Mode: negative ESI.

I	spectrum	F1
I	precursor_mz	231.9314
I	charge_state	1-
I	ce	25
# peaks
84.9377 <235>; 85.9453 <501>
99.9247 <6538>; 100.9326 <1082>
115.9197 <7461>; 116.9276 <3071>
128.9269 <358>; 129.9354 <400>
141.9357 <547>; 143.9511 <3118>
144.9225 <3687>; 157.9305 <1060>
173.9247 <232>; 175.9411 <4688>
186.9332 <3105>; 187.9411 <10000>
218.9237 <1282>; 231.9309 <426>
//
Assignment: Likely inorganic or metal-containing ion. Elutes at 13.7 min.

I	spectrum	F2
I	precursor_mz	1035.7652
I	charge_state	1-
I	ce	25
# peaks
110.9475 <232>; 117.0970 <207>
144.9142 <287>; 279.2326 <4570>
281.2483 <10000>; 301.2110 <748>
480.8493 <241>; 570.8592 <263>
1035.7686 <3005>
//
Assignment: Ion formula probably C60H108O11P-. Elutes at 13.7 min.
Peak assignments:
- 279.2326 = C18H31O2-
- 281.2483 = C18H33O2-
- 1035.7686 = C60H108O11P- precursor

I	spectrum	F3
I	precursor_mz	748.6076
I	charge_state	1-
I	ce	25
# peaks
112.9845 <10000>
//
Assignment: Probably Cer 41:1;O2, C41H81NO3, as [M+CF3COO]-. This ion alone may not settle the call. Elutes at 13.7 min.
Peak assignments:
- 112.9845 = C2F3O2-

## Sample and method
Sample origin: Mus musculus
Instrument: Thermo Q Exactive Plus Orbitrap
Preparation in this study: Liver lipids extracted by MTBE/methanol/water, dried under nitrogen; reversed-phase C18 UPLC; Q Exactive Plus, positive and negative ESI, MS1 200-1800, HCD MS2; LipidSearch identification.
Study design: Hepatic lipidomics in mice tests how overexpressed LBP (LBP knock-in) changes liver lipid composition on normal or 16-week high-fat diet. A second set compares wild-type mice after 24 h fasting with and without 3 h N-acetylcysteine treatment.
Sample: method: negative mode, reversed phase C18; genotype: wild type; treatment: 24 h fasting, no NAC; material: liver
Project: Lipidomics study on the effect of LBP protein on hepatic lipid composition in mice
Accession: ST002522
